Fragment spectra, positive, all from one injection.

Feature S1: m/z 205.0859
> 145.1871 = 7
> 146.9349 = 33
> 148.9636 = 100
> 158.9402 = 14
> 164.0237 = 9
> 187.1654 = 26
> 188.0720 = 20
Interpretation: Best ion formula, uncertain: C12H13O3+. A better scan would help confirm this. Some main peaks are unassigned, so the spectrum may be mixed. Retention time: 44 s.

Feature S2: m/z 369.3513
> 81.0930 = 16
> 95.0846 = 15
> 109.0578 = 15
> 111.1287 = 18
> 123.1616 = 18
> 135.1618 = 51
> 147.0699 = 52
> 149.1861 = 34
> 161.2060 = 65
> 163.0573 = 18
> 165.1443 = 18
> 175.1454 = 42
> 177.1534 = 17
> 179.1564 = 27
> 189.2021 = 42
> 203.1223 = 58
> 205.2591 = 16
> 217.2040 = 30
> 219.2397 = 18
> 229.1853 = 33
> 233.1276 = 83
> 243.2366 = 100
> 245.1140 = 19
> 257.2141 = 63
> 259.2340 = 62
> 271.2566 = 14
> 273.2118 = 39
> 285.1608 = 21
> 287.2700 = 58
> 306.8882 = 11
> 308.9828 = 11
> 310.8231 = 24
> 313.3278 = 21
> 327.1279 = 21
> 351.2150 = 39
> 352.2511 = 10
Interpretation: The ion is C27H45+. A better scan would help confirm this. Some main peaks are unassigned, so the spectrum may be mixed. Retention time: 52 s.

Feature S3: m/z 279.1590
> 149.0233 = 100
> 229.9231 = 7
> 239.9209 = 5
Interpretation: Formula candidates: C16H23O4+ 0.25. Retention time: 53 s.

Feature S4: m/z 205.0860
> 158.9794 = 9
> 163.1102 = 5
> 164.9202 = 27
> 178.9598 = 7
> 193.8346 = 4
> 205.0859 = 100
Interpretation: Best ion formula, uncertain: C12H13O3+. A better scan would help confirm this. Retention time: 56 s.

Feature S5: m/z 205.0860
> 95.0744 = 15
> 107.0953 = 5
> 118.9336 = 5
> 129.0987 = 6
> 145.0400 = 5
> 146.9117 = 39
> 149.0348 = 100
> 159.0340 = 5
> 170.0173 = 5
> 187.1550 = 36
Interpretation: Best ion formula, uncertain: C12H13O3+. A better scan would help confirm this. Some main peaks are unassigned, so the spectrum may be mixed. Retention time: 57 s.

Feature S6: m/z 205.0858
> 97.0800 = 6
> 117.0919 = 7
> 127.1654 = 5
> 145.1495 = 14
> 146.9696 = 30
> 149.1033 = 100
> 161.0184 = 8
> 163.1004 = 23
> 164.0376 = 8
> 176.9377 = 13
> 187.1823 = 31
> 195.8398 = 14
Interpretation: Best ion formula, uncertain: C12H13O3+. A better scan would help confirm this. Some main peaks are unassigned, so the spectrum may be mixed. Retention time: 70 s.

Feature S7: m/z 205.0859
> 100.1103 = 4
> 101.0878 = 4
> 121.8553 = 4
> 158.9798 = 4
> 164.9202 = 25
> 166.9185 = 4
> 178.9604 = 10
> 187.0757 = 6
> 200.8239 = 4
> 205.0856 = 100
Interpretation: Best ion formula, uncertain: C12H13O3+. A better scan would help confirm this. Retention time: 81 s.

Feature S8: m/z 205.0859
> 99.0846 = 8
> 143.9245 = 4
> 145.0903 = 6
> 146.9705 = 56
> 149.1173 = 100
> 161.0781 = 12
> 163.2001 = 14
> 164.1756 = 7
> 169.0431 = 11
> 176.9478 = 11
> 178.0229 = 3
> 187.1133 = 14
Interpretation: Best ion formula, uncertain: C12H13O3+. A better scan would help confirm this. Some main peaks are unassigned, so the spectrum may be mixed. Retention time: 82 s.

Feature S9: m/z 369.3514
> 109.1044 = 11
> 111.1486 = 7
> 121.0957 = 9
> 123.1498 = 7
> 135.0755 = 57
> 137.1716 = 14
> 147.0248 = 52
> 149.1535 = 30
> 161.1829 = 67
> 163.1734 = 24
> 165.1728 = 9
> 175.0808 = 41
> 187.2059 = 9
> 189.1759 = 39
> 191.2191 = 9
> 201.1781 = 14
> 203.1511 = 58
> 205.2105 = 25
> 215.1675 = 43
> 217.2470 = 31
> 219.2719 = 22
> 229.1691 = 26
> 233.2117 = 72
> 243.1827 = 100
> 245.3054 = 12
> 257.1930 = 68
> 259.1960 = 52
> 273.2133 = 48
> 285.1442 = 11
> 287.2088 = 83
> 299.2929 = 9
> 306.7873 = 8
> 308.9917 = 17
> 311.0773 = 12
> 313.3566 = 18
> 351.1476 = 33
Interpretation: The ion is C27H45+. A better scan would help confirm this. Some main peaks are unassigned, so the spectrum may be mixed. Retention time: 90 s.

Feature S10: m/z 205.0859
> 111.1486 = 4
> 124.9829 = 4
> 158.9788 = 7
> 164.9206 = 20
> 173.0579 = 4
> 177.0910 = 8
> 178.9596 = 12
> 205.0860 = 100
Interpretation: Best ion formula, uncertain: C12H13O3+. A better scan would help confirm this. Retention time: 93 s.

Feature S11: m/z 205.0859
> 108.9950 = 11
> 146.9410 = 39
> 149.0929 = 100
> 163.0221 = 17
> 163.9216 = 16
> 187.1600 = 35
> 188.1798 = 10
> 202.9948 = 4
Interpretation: Best ion formula, uncertain: C12H13O3+. A better scan would help confirm this. Some main peaks are unassigned, so the spectrum may be mixed. Retention time: 94 s.

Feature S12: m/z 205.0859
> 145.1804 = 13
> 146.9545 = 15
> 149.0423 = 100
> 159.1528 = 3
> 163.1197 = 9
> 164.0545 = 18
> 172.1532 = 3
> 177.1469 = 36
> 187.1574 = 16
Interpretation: Best ion formula, uncertain: C12H13O3+. A better scan would help confirm this. Some main peaks are unassigned, so the spectrum may be mixed. Retention time: 106 s.

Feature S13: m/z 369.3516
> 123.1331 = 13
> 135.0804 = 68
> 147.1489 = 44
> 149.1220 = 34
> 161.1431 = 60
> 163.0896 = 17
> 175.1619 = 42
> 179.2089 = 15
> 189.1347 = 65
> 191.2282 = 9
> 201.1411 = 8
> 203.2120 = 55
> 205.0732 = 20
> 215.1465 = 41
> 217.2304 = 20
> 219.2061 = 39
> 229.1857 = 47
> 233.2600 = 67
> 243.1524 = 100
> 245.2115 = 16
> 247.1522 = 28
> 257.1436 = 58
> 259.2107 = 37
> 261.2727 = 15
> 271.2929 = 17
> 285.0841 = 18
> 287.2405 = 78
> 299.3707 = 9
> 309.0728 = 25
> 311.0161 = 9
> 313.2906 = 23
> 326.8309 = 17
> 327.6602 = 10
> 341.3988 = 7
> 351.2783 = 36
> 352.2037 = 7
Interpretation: Best ion formula, uncertain: C27H45+. A better scan would help confirm this. Some main peaks are unassigned, so the spectrum may be mixed. Retention time: 115 s.

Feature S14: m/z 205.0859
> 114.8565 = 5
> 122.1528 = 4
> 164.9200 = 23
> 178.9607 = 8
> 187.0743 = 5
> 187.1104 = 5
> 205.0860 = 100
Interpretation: Likely inorganic or metal-containing ion. Estimated probability 0.80. Retention time: 118 s.

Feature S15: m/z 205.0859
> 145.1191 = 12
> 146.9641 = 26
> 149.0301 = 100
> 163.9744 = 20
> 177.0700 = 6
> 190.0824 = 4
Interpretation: Best ion formula, uncertain: C12H13O3+. A better scan would help confirm this. Some main peaks are unassigned, so the spectrum may be mixed. Retention time: 119 s.

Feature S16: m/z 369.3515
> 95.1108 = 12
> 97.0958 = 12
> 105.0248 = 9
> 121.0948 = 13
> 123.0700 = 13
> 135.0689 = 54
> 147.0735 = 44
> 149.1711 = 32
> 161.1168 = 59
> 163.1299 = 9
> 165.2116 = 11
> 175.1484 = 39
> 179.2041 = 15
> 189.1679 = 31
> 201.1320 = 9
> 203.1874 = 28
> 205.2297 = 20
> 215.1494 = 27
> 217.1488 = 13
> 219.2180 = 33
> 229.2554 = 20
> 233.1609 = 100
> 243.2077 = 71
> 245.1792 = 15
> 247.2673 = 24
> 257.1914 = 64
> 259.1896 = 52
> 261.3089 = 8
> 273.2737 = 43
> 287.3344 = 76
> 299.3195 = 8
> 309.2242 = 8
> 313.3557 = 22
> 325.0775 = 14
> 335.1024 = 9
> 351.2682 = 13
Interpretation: The ion is C27H45+. A better scan would help confirm this. Some main peaks are unassigned, so the spectrum may be mixed. Retention time: 128 s.

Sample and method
Organism or sample type: Homo sapiens
Extract: modified Folch chloroform/methanol
Method: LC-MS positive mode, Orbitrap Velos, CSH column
Material: plasma
Dataset: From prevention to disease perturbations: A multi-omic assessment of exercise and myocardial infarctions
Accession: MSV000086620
